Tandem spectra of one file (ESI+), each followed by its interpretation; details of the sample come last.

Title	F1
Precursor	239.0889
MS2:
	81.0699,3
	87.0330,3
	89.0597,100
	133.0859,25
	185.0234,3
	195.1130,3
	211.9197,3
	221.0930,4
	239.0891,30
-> C10H16NaO5+; most likely C10H16O5 as [M+Na]+. No structure assigned. (p = 0.72). It comes off at 223 s.
Annotated peaks: 89.0597 = C4H9O2+; 133.0859 = C6H13O3+; 239.0891 = precursor

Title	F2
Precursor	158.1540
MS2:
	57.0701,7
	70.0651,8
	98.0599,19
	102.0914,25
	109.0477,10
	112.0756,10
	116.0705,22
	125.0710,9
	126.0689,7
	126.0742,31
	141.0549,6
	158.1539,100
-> C9H20NO+; most likely C9H19NO as [M+H]+. No structure assigned. It comes off at 217 s.

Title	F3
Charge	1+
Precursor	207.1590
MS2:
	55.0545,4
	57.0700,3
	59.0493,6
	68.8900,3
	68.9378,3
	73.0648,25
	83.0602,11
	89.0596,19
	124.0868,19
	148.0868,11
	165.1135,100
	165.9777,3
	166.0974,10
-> C10H23O4+; most likely C10H22O4 as [M+H]+. No structure assigned. It comes off at 221 s.

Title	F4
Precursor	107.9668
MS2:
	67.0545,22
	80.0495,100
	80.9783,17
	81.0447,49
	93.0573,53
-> Formula: undetermined. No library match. It comes off at 215 s.

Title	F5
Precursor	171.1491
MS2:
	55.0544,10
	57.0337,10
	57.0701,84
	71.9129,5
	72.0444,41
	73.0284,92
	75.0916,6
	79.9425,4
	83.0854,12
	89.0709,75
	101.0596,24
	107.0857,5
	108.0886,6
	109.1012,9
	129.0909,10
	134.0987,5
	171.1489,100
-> Ion formula C9H19N2O+; adduct and structure open. (p = 0.99). It comes off at 221 s.
Annotated peaks: 55.0544 = C4H7+; 57.0337 = C3H5O+; 57.0701 = C4H9+; 72.0444 = C3H6NO+ (loss of C6H13N); 75.0916 = C3H11N2+ (loss of C6H8O); 83.0854 = C6H11+ (loss of C3H8N2O); 89.0709 = C3H9N2O+ (loss of C6H10); 107.0857 = C8H11+ (loss of CH8N2O); 109.1012 = C8H13+ (loss of CH6N2O); 171.1489 = precursor

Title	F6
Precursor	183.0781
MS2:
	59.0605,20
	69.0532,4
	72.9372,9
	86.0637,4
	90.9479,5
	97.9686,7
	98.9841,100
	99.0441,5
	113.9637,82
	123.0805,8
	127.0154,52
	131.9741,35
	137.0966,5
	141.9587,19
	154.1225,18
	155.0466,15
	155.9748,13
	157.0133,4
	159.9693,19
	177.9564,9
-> Ion formula C6H16O4P+; adduct and structure open. This scan alone may not settle the call. Much of the strong signal is not assigned to this ion. It comes off at 225 s.

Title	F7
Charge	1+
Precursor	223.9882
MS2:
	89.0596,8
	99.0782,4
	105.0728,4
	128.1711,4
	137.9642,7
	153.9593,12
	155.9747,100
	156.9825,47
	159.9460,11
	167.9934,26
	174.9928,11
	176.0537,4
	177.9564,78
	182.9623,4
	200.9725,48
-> Reads as inorganic or metal-containing ion. (p = 0.80). It comes off at 220 s.

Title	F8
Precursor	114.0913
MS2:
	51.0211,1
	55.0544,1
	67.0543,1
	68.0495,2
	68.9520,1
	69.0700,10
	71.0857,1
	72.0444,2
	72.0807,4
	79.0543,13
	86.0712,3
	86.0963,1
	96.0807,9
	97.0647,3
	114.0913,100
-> Likely Caprolactam, OC1=NCCCCC1 or a close isomer (C6H11NO, [M+H]+). (p = 0.73). It comes off at 220 s.
Possible structures for C6H11NO [M+H]+ (probability): 41% Caprolactam, OC1=NCCCCC1; 7% Cyclohexanone oxime, ON=C1CCCCC1; 52% none of these
Annotated peaks: 55.0544 = C4H7+ (loss of C2H5NO); 67.0543 = C5H7+ (loss of CH5NO); 68.0495 = C4H6N+ (loss of C2H6O); 69.0700 = C5H9+ (loss of CH3NO); 71.0857 = C5H11+ (loss of HNCO); 72.0444 = C3H6NO+ (loss of C3H6); 72.0807 = C4H10N+ (loss of C2H2O); 79.0543 = C6H7+ (loss of H2O + NH3); 86.0963 = C5H12N+ (loss of CO); 96.0807 = C6H10N+ (loss of H2O); 97.0647 = C6H9O+ (loss of NH3); 114.0913 = precursor

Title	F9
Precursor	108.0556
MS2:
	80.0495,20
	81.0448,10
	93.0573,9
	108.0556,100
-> C5H6N3+; most likely C5H5N3 as [M+H]+. No structure assigned. It comes off at 217 s.

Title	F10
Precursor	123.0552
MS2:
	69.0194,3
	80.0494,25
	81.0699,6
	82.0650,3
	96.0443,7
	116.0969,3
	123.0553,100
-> [M+H]+ of C6H6N2O; a weak lead is Nicotinamide, NC(=O)c1cccnc1 or something close to it. Class: Pyridines and derivatives. (p = 0.56). It comes off at 224 s.
Possible structures for C6H6N2O [M+H]+ (probability): 36% Nicotinamide, NC(=O)c1cccnc1; 15% Isonicotinamide, NC(=O)c1ccncc1; 49% none of these
Annotated peaks: 80.0494 = C5H6N+ (loss of HNCO); 96.0443 = C5H6NO+ (loss of HCN); 123.0553 = precursor

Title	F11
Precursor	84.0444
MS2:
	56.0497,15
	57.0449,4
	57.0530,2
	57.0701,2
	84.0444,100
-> C4H6NO+; most likely C4H5NO as [M+H]+. No structure assigned. (p = 0.89). It comes off at 223 s.
Annotated peaks: 56.0497 = C3H6N+ (loss of CO); 84.0444 = precursor

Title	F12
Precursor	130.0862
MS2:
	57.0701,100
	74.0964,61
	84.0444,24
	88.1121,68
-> C6H12NO2+; most likely C6H11NO2 as [M+H]+. No structure assigned. (p = 0.85). It comes off at 218 s.
Annotated peaks: 57.0701 = C4H9+ (loss of C2H3NO2); 74.0964 = C4H12N+ (loss of C2O2); 84.0444 = C4H6NO+ (loss of C2H6O)

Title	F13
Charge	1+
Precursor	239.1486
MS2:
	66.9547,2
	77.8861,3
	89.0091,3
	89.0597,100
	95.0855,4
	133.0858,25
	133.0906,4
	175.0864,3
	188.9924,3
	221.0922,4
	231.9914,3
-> Likely pentaethylene glycol, OCCOCCOCCOCCOCCO or a close isomer (C10H22O6, [M+H]+). Class: Organooxygen compounds. (p = 0.82). It comes off at 222 s.
Possible structures for C10H22O6 [M+H]+ (probability): 44% pentaethylene glycol, OCCOCCOCCOCCOCCO; 56% none of these
Annotated peaks: 89.0597 = C4H9O2+; 95.0855 = C7H11+; 133.0858 = C6H13O3+

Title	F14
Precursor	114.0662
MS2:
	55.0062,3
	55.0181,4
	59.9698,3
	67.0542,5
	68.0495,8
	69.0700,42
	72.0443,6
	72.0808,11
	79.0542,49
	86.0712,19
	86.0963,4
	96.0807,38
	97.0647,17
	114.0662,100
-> Ion formula C4H8N3O+; adduct and structure open. It comes off at 217 s.

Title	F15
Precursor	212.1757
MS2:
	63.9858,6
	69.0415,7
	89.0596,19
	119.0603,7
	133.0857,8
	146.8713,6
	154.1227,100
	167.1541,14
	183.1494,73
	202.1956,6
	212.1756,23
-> Ion formula probably C11H22N3O+. (p = 0.83). It comes off at 224 s.
Annotated peaks: 154.1227 = C9H16NO+ (loss of C2H6N2); 167.1541 = C10H19N2+ (loss of CH3NO); 183.1494 = C10H19N2O+ (loss of CH3N); 212.1756 = precursor

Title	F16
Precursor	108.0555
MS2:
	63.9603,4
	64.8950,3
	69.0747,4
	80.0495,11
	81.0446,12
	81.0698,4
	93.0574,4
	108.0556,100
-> Ion formula probably C5H6N3+. The call may need more than this one scan. It comes off at 226 s.

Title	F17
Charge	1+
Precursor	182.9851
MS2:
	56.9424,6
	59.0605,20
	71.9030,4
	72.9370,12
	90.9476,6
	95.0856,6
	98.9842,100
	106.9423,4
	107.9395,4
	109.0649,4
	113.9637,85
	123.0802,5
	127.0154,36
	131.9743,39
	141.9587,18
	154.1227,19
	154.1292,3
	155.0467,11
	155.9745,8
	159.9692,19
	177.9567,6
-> Reads as inorganic or metal-containing ion. (p = 0.80). It comes off at 224 s.

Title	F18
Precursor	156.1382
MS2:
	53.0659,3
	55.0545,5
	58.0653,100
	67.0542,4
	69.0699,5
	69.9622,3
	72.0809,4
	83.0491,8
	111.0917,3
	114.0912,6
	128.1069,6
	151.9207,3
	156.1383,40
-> [M+H]+ of C9H17NO; a weak lead is Triacetonamine, CC1(C)CC(=O)CC(C)(C)N1 or something close to it. Class: Piperidines. (p = 0.66). It comes off at 226 s.
Possible structures for C9H17NO [M+H]+ (probability): 42% Triacetonamine, CC1(C)CC(=O)CC(C)(C)N1; 58% none of these
Annotated peaks: 55.0545 = C4H7+; 58.0653 = C3H8N+ (loss of C6H10O); 69.0699 = C5H9+ (loss of C4H9NO); 72.0809 = C4H10N+ (loss of C5H8O); 83.0491 = C5H7O+ (loss of C4H11N); 114.0912 = C6H12NO+ (loss of C3H6); 128.1069 = C7H14NO+ (loss of C2H4); 156.1383 = precursor

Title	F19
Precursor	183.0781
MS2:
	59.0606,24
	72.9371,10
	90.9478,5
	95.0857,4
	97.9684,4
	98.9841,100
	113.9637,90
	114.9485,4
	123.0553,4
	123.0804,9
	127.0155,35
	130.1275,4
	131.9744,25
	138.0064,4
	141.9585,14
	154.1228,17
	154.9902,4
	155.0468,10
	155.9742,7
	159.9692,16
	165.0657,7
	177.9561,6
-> Ion formula C6H16O4P+; adduct and structure open. This scan alone may not settle the call. Much of the strong signal is not assigned to this ion. It comes off at 216 s.

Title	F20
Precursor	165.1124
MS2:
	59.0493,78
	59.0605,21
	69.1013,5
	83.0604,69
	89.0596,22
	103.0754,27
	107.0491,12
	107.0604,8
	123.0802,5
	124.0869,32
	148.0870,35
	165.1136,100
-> Ion formula C7H17O4+; adduct and structure open. It comes off at 222 s.

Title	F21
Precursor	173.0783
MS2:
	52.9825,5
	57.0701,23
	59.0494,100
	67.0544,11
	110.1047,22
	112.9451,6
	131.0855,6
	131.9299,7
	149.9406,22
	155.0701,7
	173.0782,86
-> Ion formula probably C6H14NaO4+. (p = 0.66). It comes off at 216 s.
Annotated peaks: 57.0701 = C4H9+; 59.0494 = C3H7O+; 67.0544 = C5H7+; 173.0782 = precursor

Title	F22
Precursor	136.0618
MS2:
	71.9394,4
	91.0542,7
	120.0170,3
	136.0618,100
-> Ion formula probably C5H6N5+. It comes off at 223 s.

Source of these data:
Sample origin: Komagataella phaffii
Acquired on: Q Exactive HF
Preparation in this study: HILIC separation on ACQUITY UPLC BEH Amide column (2.1 x 150 mm, 1.7 um), 10 mM ammonium formate with 0.125% formic acid, water/acetonitrile gradient; Q Exactive HF data-dependent MS/MS, positive mode.
This injection: method: HILIC BEH Amide, positive mode, Q Exactive HF, ddMS2
Title: Komagataella phaffii metabolites BEH Amide 10mM HCOONH4 17min
